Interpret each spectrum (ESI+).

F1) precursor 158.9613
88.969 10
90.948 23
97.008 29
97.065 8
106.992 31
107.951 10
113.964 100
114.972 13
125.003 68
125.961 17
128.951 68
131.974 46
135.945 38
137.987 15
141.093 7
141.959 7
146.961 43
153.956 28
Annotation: Reads as inorganic or metal-containing ion. Retention time: 92 s.

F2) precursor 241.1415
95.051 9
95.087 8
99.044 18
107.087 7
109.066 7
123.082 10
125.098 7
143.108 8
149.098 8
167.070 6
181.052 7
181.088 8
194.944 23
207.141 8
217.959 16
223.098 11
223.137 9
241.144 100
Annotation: No confident match or formula. Retention time: 92 s.

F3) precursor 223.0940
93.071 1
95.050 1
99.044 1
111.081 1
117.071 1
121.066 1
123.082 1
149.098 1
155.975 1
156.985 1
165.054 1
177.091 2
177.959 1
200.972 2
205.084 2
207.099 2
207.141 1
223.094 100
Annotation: Losses from the precursor: H2O to 205.084. Main product ions: 205.084 C10H14NaO3+, 111.081 C7H11O+, 99.044 C5H7O2+. Ion C10H16NaO4+, likely [M+Na]+ of C10H16O4; structure open. Retention time: 93 s.

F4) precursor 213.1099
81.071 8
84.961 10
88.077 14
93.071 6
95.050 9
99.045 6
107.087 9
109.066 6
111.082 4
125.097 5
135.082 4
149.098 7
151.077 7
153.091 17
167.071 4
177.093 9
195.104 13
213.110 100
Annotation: Fragments with one fitting formula: 167.071 C9H11O3+. Retention time: 93 s.

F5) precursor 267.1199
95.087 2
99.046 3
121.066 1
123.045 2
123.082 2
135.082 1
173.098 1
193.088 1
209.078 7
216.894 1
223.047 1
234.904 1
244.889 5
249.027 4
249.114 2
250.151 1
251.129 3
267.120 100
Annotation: Tentative composition C12H20NaO5+. A better scan would help confirm this. Retention time: 95 s.

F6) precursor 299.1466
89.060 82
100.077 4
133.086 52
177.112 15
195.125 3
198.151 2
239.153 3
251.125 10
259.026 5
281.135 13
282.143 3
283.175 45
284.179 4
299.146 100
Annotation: Losses from the precursor: H2O to 281.135. Tentative composition C13H24NaO6+. A better scan would help confirm this. Retention time: 96 s.

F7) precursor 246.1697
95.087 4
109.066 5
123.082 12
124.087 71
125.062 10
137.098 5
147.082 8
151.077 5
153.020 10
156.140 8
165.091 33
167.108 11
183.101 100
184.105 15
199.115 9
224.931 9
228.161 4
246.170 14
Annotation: Ion formula C12H24NO4+; adduct and structure open. A better scan would help confirm this. Retention time: 97 s.

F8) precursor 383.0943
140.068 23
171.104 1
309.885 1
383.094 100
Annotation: Ion formula C15H20NaO10+; adduct and structure open. Another ion of the same compound would help confirm this. Retention time: 99 s.

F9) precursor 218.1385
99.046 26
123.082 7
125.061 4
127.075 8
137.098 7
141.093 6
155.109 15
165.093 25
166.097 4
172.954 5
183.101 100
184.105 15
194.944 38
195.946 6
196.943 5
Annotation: Losses from the precursor: H2O + NH3 to 183.101. Ion formula C10H20NO4+; adduct and structure open. A better scan would help confirm this. Retention time: 100 s.

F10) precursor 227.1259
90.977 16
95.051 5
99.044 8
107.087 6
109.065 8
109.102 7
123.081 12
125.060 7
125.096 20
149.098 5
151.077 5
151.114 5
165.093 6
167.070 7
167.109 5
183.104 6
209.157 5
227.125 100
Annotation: Tentative composition C10H20NaO4+. The call may need more than this one scan. Retention time: 100 s.

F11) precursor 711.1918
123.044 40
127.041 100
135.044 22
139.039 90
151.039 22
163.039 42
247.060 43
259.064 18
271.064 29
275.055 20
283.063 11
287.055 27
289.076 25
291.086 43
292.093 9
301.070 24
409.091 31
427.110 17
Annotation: Ion C35H35O16+, likely [M+H]+ of C35H34O16; structure open. Class: Flavonoids. Retention time: 101 s.
Chance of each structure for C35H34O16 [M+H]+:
  Oc1cc(O)c2c(c1)OC(c1ccc(O)c(O)c1)C(OC1OCC(O)C(O)C1O)C2c1c(O)cc(O)c2c1OC(c1ccc(O)c(O)c1)C(O)C2 (in silico), p=16%
  Oc1cc(O)c2c(c1)OC(c1ccc(O)c(O)c1)C(O)C2c1c(OC2OCC(O)C(O)C2O)cc(O)c2c1OC(c1ccc(O)c(O)c1)C(O)C2, p=6%
  something else, p=78%

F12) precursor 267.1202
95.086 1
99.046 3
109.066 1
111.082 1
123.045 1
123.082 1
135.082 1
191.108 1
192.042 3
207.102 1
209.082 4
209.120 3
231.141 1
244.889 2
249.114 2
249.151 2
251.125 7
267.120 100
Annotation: Tentative composition C12H20NaO5+. Retention time: 101 s.

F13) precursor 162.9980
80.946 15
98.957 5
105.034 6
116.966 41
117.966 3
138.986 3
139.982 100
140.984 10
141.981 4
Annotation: Reads as inorganic or metal-containing ion. Retention time: 102 s.

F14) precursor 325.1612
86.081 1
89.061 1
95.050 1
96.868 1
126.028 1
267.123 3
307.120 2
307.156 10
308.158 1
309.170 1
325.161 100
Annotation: Tentative composition C15H26NaO6+. A better scan would help confirm this. Retention time: 102 s.

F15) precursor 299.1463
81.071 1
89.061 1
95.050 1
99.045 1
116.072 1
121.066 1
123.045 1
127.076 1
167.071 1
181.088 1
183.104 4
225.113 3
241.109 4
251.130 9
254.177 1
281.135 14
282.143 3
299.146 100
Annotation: Losses from the precursor: H2O to 281.135. Tentative composition C13H24NaO6+. Retention time: 102 s.

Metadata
Source given for the study: drinking fountain
MS platform: Q Exactive
Preparation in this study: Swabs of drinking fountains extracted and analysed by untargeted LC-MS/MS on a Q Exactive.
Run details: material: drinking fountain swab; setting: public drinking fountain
Study: Wide MS Course Human Habitat Group 5
Keywords: Metabolomics, Meta-metabolimcs
Repository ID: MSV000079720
